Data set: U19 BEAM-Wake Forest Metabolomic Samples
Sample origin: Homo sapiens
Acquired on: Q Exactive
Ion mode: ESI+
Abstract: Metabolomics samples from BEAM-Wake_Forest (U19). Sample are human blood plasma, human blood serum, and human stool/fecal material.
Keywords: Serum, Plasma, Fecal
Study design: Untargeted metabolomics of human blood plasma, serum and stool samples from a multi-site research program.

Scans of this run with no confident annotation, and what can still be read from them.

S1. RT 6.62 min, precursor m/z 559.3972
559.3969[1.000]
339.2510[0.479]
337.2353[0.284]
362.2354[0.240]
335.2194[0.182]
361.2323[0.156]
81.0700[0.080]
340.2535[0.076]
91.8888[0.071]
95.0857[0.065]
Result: Small ions: 95.0857 C7H11+, 81.0700 C6H9+.

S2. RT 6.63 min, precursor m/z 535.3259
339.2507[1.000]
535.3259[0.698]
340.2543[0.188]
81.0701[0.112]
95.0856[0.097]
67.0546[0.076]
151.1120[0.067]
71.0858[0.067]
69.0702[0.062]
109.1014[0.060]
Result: Reads as siloxane background ion. A better scan would help confirm this.

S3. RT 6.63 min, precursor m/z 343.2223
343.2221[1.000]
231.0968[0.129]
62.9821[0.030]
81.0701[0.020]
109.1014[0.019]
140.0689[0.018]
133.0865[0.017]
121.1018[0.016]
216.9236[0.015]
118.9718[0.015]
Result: Small ions: 133.0865 C6H13O3+, 121.1018 C9H13+, 109.1014 C8H13+, 81.0701 C6H9+.

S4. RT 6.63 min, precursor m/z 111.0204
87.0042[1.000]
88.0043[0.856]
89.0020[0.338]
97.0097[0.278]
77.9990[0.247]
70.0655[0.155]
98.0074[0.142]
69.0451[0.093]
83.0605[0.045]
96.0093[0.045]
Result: Unassigned.

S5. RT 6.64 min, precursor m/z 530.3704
513.3436[1.000] C28H49O8+ (NH3 lost)
125.0964[0.824] C8H13O+
189.1126[0.742] C9H17O4+
257.1748[0.690] C14H25O4+
69.0702[0.679] C5H9+
171.1017[0.606] C9H15O3+
97.1013[0.533] C7H13+
514.3470[0.340]
427.2694[0.324] C23H39O7+ (C5H13NO lost)
239.1643[0.264] C14H23O3+
Result: Best ion formula, uncertain: C28H52NO8+.

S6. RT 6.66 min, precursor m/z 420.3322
171.1381[1.000] C10H19O2+ from *CCOC(=O)C(CC)CCCC
172.1414[0.112]
57.0704[0.107] C4H9+ from *CCCC
Result: [M+NH4]+ of C22H42O6, probably Triethylene glycol bis(2-ethylhexanoate), CCCCC(CC)C(=O)OCCOCCOCCOC(=O)C(CC)CCCC.
Chance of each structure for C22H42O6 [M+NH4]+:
- Triethylene glycol bis(2-ethylhexanoate), CCCCC(CC)C(=O)OCCOCCOCCOC(=O)C(CC)CCCC (0.86)
- not listed (0.14)

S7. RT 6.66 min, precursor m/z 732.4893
89.0598[1.000] C4H9O2+
59.0496[0.828] C3H7O+
133.0863[0.446] C6H13O3+
271.1904[0.282] C15H27O4+
87.0442[0.263] C4H7O2+
257.1752[0.234] C14H25O4+
103.0755[0.230] C5H11O2+
125.0964[0.217] C8H13O+
73.0287[0.200] C3H5O2+
325.2118[0.196]
Result: Likely formula C38H66O12 ([M+NH4]+, ion C38H70NO12+).

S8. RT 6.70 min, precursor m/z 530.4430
299.2582[1.000] C18H35O3+
281.2475[0.770] C18H33O2+
69.0702[0.690] C5H9+
97.1013[0.682] C7H13+
95.0856[0.648] C7H11+
263.2370[0.578] C18H31O+
81.0700[0.576] C6H9+
83.0856[0.505] C6H11+
245.2263[0.461] C18H29+
513.3433[0.452]
Result: Likely formula C30H56O6 ([M+NH4]+, ion C30H60NO6+). A better scan would help confirm this.

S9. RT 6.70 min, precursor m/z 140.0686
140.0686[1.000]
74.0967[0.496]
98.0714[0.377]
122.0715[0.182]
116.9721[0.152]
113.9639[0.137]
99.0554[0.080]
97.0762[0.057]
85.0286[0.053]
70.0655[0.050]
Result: Small ions: 99.0554 C4H7N2O+, 98.0714 C4H8N3+, 70.0655 C4H8N+.

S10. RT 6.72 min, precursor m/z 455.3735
377.3415[1.000] C25H45O2+ (C2H6O3 lost)
395.3530[0.743] C25H47O3+ (C2H4O2 lost)
71.0859[0.579] C5H11+
109.1014[0.466] C8H13+
97.1014[0.464] C7H13+
83.0857[0.453] C6H11+
81.0701[0.451] C6H9+
123.1172[0.366] C9H15+
263.2374[0.360] C18H31O+ (C9H20O4 lost)
184.8896[0.342]
Result: Best ion formula, uncertain: C27H51O5+. This spectrum alone may not be enough to confirm it.

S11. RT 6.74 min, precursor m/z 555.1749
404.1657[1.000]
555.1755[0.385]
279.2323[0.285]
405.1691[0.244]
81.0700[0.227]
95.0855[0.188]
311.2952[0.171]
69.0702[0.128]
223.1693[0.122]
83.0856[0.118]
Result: Small ions: 95.0855 C7H11+, 83.0856 C6H11+, 81.0700 C6H9+, 69.0702 C5H9+.

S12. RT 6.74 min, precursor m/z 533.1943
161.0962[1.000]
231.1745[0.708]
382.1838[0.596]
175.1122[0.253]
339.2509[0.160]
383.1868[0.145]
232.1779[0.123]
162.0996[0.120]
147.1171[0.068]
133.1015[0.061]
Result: Small ions: 147.1171 C11H15+, 133.1015 C10H13+.

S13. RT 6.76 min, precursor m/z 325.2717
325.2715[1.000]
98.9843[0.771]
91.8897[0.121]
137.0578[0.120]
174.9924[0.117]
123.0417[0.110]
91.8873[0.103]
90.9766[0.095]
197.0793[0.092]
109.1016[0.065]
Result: The ion is C18H38NaO3+. This ion alone may not settle the call.

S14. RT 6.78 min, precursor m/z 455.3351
455.3353[1.000] C24H48NaO6+ (precursor)
95.0856[0.121] C7H11+
81.0701[0.111] C6H9+
69.0703[0.098] C5H9+
184.8890[0.098]
109.1015[0.086] C8H13+
123.0421[0.083] C5H8NaO2+
91.8876[0.075]
83.0857[0.065] C6H11+
123.1169[0.065] C9H15+
Result: Best ion formula, uncertain: C24H48NaO6+. A better scan would help confirm this.

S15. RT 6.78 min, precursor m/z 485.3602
485.3602[1.000] C29H50NaO4+ (precursor)
245.1510[0.161] C14H22NaO2+
81.0701[0.139] C6H9+
95.0857[0.137] C7H11+
83.0857[0.133] C6H11+
263.1621[0.131] C14H24NaO3+
67.0546[0.112] C5H7+
69.0702[0.105] C5H9+
415.3568[0.105] C28H47O2+ (CH3NaO2 lost)
57.0704[0.099] C4H9+
Result: Tentatively Cc1c(C)c2c(c(C)c1O)CCC(C)(CCCC(C)CCCC(C)(O)CCCC(C)(C)O)O2 or a related isomer (C29H50O4, [M+Na]+). This ion alone may not settle the call.

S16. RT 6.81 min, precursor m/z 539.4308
200.9528[1.000]
64.9778[0.879]
81.0701[0.856] C6H9+
95.0856[0.856] C7H11+
101.0599[0.665] C5H9O2+
83.0857[0.606] C6H11+
111.0442[0.597] C6H7O2+
69.0702[0.566] C5H9+
109.1014[0.548] C8H13+
97.1013[0.512] C7H13+
Result: Best ion formula, uncertain: C32H59O6+. This ion alone may not settle the call.

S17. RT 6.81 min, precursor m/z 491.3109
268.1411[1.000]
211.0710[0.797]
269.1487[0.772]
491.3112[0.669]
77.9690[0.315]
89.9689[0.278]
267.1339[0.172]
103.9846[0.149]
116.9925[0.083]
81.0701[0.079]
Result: Small ions: 81.0701 C6H9+.

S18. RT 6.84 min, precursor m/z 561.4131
337.2351[1.000] C18H34NaO4+
561.4127[0.718] C32H58NaO6+ (precursor)
281.1724[0.218] C14H26NaO4+
339.2505[0.185] C18H36NaO4+
338.2379[0.170]
95.0856[0.092] C7H11+
59.0496[0.069] C3H7O+
109.1013[0.066] C8H13+
97.0650[0.057] C6H9O+
257.1754[0.056] C14H25O4+
Result: Best ion formula, uncertain: C32H58NaO6+. A better scan would help confirm this.

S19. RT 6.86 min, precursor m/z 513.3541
513.3541[1.000] C27H49N2O7+ (precursor)
371.2174[0.154] C18H31N2O6+ (C9H18O lost)
89.0598[0.148]
95.0856[0.142] C7H11+
109.1014[0.116] C8H13+
433.3674[0.100]
415.3566[0.095]
69.0702[0.079] C5H9+
97.1013[0.078] C7H13+
83.0856[0.076] C6H11+
Result: Best ion formula, uncertain: C27H49N2O7+. A better scan would help confirm this.

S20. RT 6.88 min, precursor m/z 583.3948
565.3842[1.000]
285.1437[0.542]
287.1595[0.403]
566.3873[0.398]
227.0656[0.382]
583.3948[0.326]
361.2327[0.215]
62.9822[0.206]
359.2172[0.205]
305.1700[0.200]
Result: Precursor loses H2O to 565.3842.

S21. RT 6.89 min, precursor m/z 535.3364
535.3362[1.000] C27H48N2NaO7+ (precursor)
81.0701[0.171] C6H9+
83.0857[0.161] C6H11+
95.0855[0.159] C7H11+
67.0546[0.158] C5H7+
255.1569[0.143] C12H24NaO4+
69.0702[0.123] C5H9+
93.0700[0.115] C7H9+
283.1880[0.110] C14H28NaO4+
337.2348[0.110]
Result: Best ion formula, uncertain: C27H48N2NaO7+. This ion alone may not settle the call.

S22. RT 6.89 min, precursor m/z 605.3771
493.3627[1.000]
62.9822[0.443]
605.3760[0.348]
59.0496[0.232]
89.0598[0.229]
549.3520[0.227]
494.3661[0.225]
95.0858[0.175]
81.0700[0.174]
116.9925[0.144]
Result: Small ions: 95.0858 C7H11+, 89.0598 C4H9O2+, 81.0700 C6H9+, 59.0496 C3H7O+. Commonly read as 89.0598 (polyethylene glycol unit), though other structures fit.

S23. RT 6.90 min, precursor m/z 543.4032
543.4030[1.000] C34H55O5+ (precursor)
95.0855[0.122] C7H11+
69.0702[0.119] C5H9+
81.0700[0.103] C6H9+
229.1436[0.088] C12H21O4+
83.0856[0.085] C6H11+
97.1013[0.075] C7H13+
149.1327[0.056] C11H17+
109.1014[0.053] C8H13+
123.1168[0.050] C9H15+
Result: Best ion formula, uncertain: C34H55O5+. A better scan would help confirm this.

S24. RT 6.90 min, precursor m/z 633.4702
89.0598[1.000]
59.0497[0.869] C3H7O+
133.0863[0.348]
226.9517[0.244]
103.0755[0.216] C5H11O2+
87.0441[0.216] C4H7O2+
633.4688[0.213] C36H66NaO7+ (precursor)
158.9642[0.202]
73.0286[0.136] C3H5O2+
147.1020[0.130] C7H15O3+
Result: Best ion formula, uncertain: C36H66NaO7+. This ion alone may not settle the call.

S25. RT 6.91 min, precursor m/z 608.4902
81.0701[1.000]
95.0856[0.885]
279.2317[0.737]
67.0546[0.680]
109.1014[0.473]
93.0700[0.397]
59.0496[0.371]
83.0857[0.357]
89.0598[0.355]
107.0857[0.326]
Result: Small ions: 109.1014 C8H13+, 107.0857 C8H11+, 95.0856 C7H11+, 93.0700 C7H9+, 89.0598 C4H9O2+, 83.0857 C6H11+, 81.0701 C6H9+, 67.0546 C5H7+, 59.0496 C3H7O+. Commonly read as 89.0598 (polyethylene glycol unit), though other structures fit.

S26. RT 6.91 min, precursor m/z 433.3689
193.0138[1.000]
415.3566[0.676] C28H47O2+ (H2O lost)
95.0856[0.410] C7H11+
433.3678[0.354] C28H49O3+ (precursor)
81.0701[0.353] C6H9+
416.3607[0.319]
57.0704[0.301] C4H9+
109.1014[0.272] C8H13+
71.0859[0.257] C5H11+
67.0546[0.253] C5H7+
Result: The ion is C28H49O3+.

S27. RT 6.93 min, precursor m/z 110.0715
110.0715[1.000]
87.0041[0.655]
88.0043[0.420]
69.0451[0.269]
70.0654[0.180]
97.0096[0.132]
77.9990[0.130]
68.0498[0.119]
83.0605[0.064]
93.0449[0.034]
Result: The ion is C5H8N3+. A better scan would help confirm this.

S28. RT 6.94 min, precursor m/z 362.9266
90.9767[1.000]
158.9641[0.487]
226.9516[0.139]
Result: Reads as salt cluster ion (C5H5O10Na6+).

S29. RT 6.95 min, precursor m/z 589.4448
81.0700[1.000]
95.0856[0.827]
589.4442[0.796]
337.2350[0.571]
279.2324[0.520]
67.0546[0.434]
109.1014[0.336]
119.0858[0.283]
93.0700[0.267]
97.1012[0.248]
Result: Small ions: 119.0858 C9H11+, 109.1014 C8H13+, 97.1012 C7H13+, 95.0856 C7H11+, 93.0700 C7H9+, 81.0700 C6H9+, 67.0546 C5H7+.

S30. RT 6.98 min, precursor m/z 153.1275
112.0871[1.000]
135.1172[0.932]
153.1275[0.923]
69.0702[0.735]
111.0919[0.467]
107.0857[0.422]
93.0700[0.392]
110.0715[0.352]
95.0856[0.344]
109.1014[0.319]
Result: Precursor loses H2O to 135.1172, C2H6O to 107.0857. Small ions: 135.1172 C10H15+, 112.0871 C5H10N3+, 111.0919 C6H11N2+, 110.0715 C5H8N3+, 109.1014 C8H13+, 107.0857 C8H11+, 95.0856 C7H11+, 93.0700 C7H9+, 69.0702 C5H9+. Commonly read as 110.0715 (histidine immonium), though other structures fit.

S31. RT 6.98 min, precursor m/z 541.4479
97.1013[1.000] C7H13+
81.0700[0.947] C6H9+
95.0856[0.891] C7H11+
83.0857[0.868] C6H11+
109.1014[0.709] C8H13+
69.0702[0.698] C5H9+
189.1642[0.636] C14H21+
299.2583[0.524] C18H35O3+
281.2475[0.502] C18H33O2+
133.1016[0.497] C10H13+
Result: Best ion formula, uncertain: C32H61O6+. This ion alone may not settle the call.

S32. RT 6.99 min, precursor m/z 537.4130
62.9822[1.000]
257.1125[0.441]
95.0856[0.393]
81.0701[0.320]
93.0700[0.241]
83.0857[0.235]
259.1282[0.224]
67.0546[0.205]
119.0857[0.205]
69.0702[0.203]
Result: Small ions: 119.0857 C9H11+, 95.0856 C7H11+, 93.0700 C7H9+, 83.0857 C6H11+, 81.0701 C6H9+, 69.0702 C5H9+, 67.0546 C5H7+.

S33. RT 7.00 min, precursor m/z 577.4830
147.1171[1.000] C11H15+
81.0701[0.625] C6H9+
165.1276[0.457] C11H17O+
69.0702[0.375] C5H9+
123.1171[0.367] C9H15+
83.0857[0.346] C6H11+
95.0856[0.328] C7H11+
97.1013[0.309] C7H13+
121.1014[0.276] C9H13+
105.0701[0.270] C8H9+
Result: Best ion formula, uncertain: C36H65O5+. This spectrum alone may not be enough to confirm it.

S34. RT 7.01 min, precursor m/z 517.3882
517.3876[1.000] C32H53O5+ (precursor)
81.0700[0.253] C6H9+
95.0857[0.239] C7H11+
97.1013[0.196] C7H13+
125.0964[0.184] C8H13O+
107.0857[0.159] C8H11+
57.0704[0.158] C4H9+
69.0702[0.158] C5H9+
227.1280[0.151] C12H19O4+
109.1015[0.136] C8H13+
Result: Best ion formula, uncertain: C32H53O5+. A better scan would help confirm this.
